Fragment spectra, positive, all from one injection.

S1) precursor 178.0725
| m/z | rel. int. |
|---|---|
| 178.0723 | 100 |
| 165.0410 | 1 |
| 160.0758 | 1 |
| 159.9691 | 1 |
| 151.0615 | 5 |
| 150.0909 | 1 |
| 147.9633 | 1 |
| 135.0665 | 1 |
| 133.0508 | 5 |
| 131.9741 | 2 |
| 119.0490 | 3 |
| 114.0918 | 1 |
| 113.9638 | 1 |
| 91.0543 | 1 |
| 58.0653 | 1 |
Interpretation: Best ion formula, uncertain: C7H8N5O+. Retention time: 1.4 min.

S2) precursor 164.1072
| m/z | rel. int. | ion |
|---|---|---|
| 164.1067 | 100 | C10H14NO+ (precursor) |
| 146.0965 | 12 | C10H12N+ (H2O lost) |
| 140.9718 | 1 |  |
| 136.0756 | 1 | C8H10NO+ (C2H4 lost) |
| 120.0807 | 1 | C8H10N+ (C2H4O lost) |
| 118.0647 | 1 | C8H8N+ (C2H6O lost) |
| 118.0350 | 3 |  |
| 107.0730 | 1 |  |
| 106.0652 | 2 | C7H8N+ (C3H6O lost) |
| 100.0247 | 5 |  |
Interpretation: Ion C10H14NO+, likely [M+H]+ of C10H13NO; structure open. Estimated probability 0.83. Retention time: 1.5 min.

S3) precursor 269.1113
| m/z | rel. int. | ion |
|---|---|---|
| 269.1118 | 100 | C10H18N2NaO5+ (precursor) |
| 251.2009 | 14 |  |
| 251.1008 | 22 | C10H16N2NaO4+ (H2O lost) |
| 228.2336 | 12 |  |
| 224.0897 | 10 | C9H15NNaO4+ (CH3NO lost) |
| 170.0424 | 14 | C5H9NNaO4+ (C5H9NO lost) |
| 152.0317 | 60 | C5H7NNaO3+ |
| 140.0681 | 39 | C5H11NNaO2+ |
| 123.0806 | 5 |  |
| 121.1014 | 7 |  |
| 109.1018 | 8 | C8H13+ |
| 97.1015 | 5 | C7H13+ |
| 95.0858 | 17 | C7H11+ |
| 83.0860 | 6 | C6H11+ |
| 81.0701 | 10 | C6H9+ |
| 71.0857 | 7 | C5H11+ |
| 69.0699 | 6 | C5H9+ |
| 67.0543 | 5 | C5H7+ |
Interpretation: Tentatively gamma-glutamylvaline, CC(C)C(NC(=O)CCC(N)C(=O)O)C(=O)O (C10H18N2O5, [M+Na]+). Another ion of the same compound would help confirm this. Estimated probability 0.63. Retention time: 1.5 min.

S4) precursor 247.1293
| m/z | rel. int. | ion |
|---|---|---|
| 247.1288 | 34 | C10H19N2O5+ (precursor) |
| 230.1025 | 21 | C10H16NO5+ (NH3 lost) |
| 184.0967 | 30 | C9H14NO3+ (CH5NO2 lost) |
| 156.1019 | 5 | C8H14NO2+ (C2H5NO3 lost) |
| 130.0499 | 22 | C5H8NO3+ |
| 118.0864 | 95 | C5H12NO2+ |
| 84.0445 | 42 | C4H6NO+ |
| 72.0808 | 100 | C4H10N+ valine immonium |
Interpretation: Likely gamma-glutamylvaline, CC(C)C(NC(=O)CCC(N)C(=O)O)C(=O)O (C10H18N2O5, [M+H]+). Likely class: Carboxylic acids and derivatives. Estimated probability 0.71. Retention time: 1.6 min.
Possible structures for C10H18N2O5 [M+H]+ (probability): gamma-glutamylvaline, CC(C)C(NC(=O)CCC(N)C(=O)O)C(=O)O (0.71); 2-amino-5-[[(1S)-1-carboxybutyl]amino]-5-oxopentanoic acid, CCCC(NC(=O)CCC(N)C(=O)O)C(=O)O (0.04); none of these (0.25)

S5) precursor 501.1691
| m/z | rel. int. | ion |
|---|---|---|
| 501.1685 | 100 | C19H30N2NaO12+ (precursor) |
| 429.1486 | 24 | C16H26N2NaO10+ (C3H4O2 lost) |
| 411.1343 | 3 |  |
| 298.0904 | 16 | C11H17NNaO7+ |
| 244.0788 | 4 | C8H15NNaO6+ |
| 226.0687 | 14 | C8H13NNaO5+ |
| 208.0577 | 2 | C8H11NNaO4+ |
| 198.1712 | 2 |  |
| 181.2306 | 2 |  |
| 161.2056 | 2 |  |
| 128.9225 | 2 |  |
Interpretation: Likely (NAG)(anNAM)-None, CC(=O)NC1C(OC2C3COC(O3)C(NC(C)=O)C2OC(C)C(=O)O)OC(CO)C(O)C1O (C19H30N2O12, [M+Na]+). Estimated probability 0.76. Retention time: 1.8 min.
Possible structures for C19H30N2O12 [M+Na]+ (probability): (NAG)(anNAM)-None, CC(=O)NC1C(OC2C3COC(O3)C(NC(C)=O)C2OC(C)C(=O)O)OC(CO)C(O)C1O (0.76); none of these (0.24)

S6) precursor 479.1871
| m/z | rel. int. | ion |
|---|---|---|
| 204.0865 | 61 | C8H14NO5+ |
| 186.0759 | 36 | C8H12NO4+ |
| 168.0654 | 37 | C8H10NO3+ |
| 144.0655 | 22 | C6H10NO3+ |
| 138.0548 | 100 | C7H8NO2+ |
| 126.0549 | 26 | C6H8NO2+ |
| 98.0602 | 4 | C5H8NO+ |
| 84.0444 | 4 |  |
Interpretation: Likely (NAG)(NAM)-None, CC(=O)NC1C(OC2C(CO)OC(O)C(NC(C)=O)C2OC(C)C(=O)O)OC(CO)C(O)C1O or a close isomer (C19H32N2O13, [M+H-H2O]+). Likely class: Organooxygen compounds. Estimated probability 0.82. Retention time: 1.8 min.
Possible structures (probability): (NAG)(NAM)-None, CC(=O)NC1C(OC2C(CO)OC(O)C(NC(C)=O)C2OC(C)C(=O)O)OC(CO)C(O)C1O as [M+H-H2O]+ (0.48); (NAG)(anNAM)-None, CC(=O)NC1C(OC2C3COC(O3)C(NC(C)=O)C2OC(C)C(=O)O)OC(CO)C(O)C1O as [M+H]+ (0.07); beta-MurNAc-(1->4)-GlcpNAc, CC(=O)NC1C(O)OC(CO)C(OC2OC(CO)C(O)C(OC(C)C(=O)O)C2NC(C)=O)C1O as [M+H-H2O]+ (0.07); CC(=O)NC1C(OC(=O)C(C)OC2C(O)C(CO)OC(O)C2NC(C)=O)OC(CO)C(O)C1O as [M+H-H2O]+ (0.03); none of these (0.35)

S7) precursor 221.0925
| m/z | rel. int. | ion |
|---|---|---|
| 221.0927 | 36 | C11H13N2O3+ (precursor) |
| 204.0644 | 4 |  |
| 180.1017 | 4 |  |
| 175.0865 | 100 | C10H11N2O+ (CH2O2 lost) |
| 158.0601 | 23 | C10H8NO+ (CH5NO2 lost) |
| 157.0756 | 5 | C10H9N2+ (CH2O2 + H2O lost) |
| 132.0443 | 6 | C8H6NO+ (C3H7NO2 lost) |
| 130.0652 | 13 | C9H8N+ (C2H5NO3 lost) |
| 90.9767 | 4 |  |
Interpretation: Tentatively Oxindolylalanine, NC(CC1C(=O)Nc2ccccc21)C(=O)O (C11H12N2O3, [M+H]+). Likely class: Indoles and derivatives. Estimated probability 0.64. Retention time: 1.8 min.
Possible structures for C11H12N2O3 [M+H]+ (probability): Oxindolylalanine, NC(CC1C(=O)Nc2ccccc21)C(=O)O (0.64); O=C(O)C1CC2c3ccccc3NOC2N1 (0.04); 2-(3-amino-2-oxo-3,4-dihydro-1H-quinolin-4-yl)acetic acid, NC1C(=O)Nc2ccccc2C1CC(=O)O (0.04); O=C(O)C1CC2(O)c3ccccc3NC2N1 (0.03); none of these (0.25)

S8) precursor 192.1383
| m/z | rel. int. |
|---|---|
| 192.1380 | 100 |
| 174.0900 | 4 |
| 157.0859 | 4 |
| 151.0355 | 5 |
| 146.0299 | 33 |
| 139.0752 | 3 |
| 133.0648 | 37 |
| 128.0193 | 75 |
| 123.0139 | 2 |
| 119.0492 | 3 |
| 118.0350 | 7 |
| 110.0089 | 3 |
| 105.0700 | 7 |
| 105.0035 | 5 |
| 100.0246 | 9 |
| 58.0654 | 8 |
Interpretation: Composition C12H18NO+; not identified further. Retention time: 1.8 min.

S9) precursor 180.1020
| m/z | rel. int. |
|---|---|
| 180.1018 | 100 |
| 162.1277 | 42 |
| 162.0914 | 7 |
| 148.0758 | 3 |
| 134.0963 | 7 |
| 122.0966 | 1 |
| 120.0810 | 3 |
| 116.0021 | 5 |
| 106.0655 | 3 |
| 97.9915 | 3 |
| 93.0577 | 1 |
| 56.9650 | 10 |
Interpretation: Ion C10H14NO2+, likely [M+H]+ of C10H13NO2; structure open. Retention time: 1.9 min.

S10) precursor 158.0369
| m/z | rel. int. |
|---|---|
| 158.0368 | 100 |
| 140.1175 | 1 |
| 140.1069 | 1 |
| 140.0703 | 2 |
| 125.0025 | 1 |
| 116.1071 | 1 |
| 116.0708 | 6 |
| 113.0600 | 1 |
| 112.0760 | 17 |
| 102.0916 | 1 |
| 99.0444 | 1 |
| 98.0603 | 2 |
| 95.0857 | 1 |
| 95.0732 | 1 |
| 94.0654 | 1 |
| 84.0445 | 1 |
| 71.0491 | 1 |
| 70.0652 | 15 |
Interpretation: Best ion formula, uncertain: C7H9ClNO+. Retention time: 2.0 min.

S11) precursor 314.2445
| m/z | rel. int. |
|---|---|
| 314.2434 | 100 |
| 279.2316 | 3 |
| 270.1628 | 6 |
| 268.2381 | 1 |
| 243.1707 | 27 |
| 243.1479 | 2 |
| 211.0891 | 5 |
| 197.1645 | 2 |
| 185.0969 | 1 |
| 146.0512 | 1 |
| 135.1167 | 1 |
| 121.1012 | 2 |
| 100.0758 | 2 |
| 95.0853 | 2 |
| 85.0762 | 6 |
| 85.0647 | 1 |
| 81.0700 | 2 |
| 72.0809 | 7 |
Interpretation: Tentative formulas, best first: C16H32N3O3+, score 0.73. Top candidate: [M+H]+ of C16H31N3O3. Assuming C16H32N3O3+: assigned ions: 268.2381 C15H30N3O+, 243.1707 C12H23N2O3+, 197.1645 C11H21N2O+, 135.1167 C10H15+, 100.0758 C5H10NO+, 95.0853 C7H11+, 85.0762 C4H9N2+, 85.0647 C5H9O+, 81.0700 C6H9+, 72.0809 C4H10N+. Retention time: 2.0 min.

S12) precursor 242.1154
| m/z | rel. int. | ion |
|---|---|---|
| 242.1161 | 100 | C13H17NNaO2+ (precursor) |
| 224.1662 | 4 |  |
| 216.1364 | 5 |  |
| 198.1252 | 91 | C12H17NNa+ (CO2 lost) |
| 177.9797 | 5 |  |
| 176.1434 | 30 |  |
Interpretation: Best ion formula, uncertain: C13H17NNaO2+. Estimated probability 0.68. Retention time: 2.1 min.

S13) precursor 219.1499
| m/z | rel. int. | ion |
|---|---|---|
| 219.1495 | 100 | C13H19N2O+ (precursor) |
| 201.1017 | 2 |  |
| 194.0766 | 1 |  |
| 161.0944 | 1 |  |
| 159.1151 | 1 |  |
| 146.0602 | 13 | C9H8NO+ (C4H11N lost) |
| 141.0003 | 1 |  |
| 121.0765 | 1 | C7H9N2+ (C6H10O lost) |
| 120.0813 | 1 | C8H10N+ (C5H9NO lost) |
| 95.0495 | 2 | C6H7O+ |
| 82.9447 | 1 |  |
| 70.0652 | 2 | C4H8N+ |
| 55.0546 | 1 | C4H7+ |
Interpretation: Ion C13H19N2O+, likely [M+H]+ of C13H18N2O; structure open. Estimated probability 0.88. Retention time: 2.1 min.
Possible structures for C13H18N2O [M+H]+ (probability): Eseroline, CN1CCC2(C)c3cc(O)ccc3N(C)C12 (0.30); none of these (0.70)

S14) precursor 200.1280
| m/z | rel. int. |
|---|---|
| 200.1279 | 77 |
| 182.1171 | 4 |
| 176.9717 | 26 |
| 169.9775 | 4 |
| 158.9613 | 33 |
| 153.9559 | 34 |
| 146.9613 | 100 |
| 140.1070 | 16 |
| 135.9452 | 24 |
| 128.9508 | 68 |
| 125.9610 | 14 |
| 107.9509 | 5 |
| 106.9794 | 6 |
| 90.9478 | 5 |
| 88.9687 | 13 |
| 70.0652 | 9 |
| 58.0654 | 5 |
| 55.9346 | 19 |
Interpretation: Best ion formula, uncertain: C10H18NO3+. This spectrum alone may not be enough to confirm it. Some main peaks are unassigned, so the spectrum may be mixed. Retention time: 2.1 min.

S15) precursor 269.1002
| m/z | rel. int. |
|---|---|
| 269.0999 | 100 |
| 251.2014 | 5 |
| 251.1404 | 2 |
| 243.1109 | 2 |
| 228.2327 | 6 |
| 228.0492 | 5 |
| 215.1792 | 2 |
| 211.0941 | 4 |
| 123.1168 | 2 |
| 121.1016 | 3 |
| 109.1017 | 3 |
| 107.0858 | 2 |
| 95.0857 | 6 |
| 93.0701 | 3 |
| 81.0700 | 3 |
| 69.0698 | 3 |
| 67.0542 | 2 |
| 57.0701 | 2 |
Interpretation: Best ion formula, uncertain: C17H17OS+. This spectrum alone may not be enough to confirm it. Retention time: 2.2 min.

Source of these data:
Listed for the study as a whole: environmental samples, Synechococcus
MS platform: Q Exactive
Sample metadata: material: Synechococcus algae extract only; method: positive mode, Q Exactive, MS2 DDA
Data set: DOM LCMS Interlab Ring Trial - Lab 2
Repository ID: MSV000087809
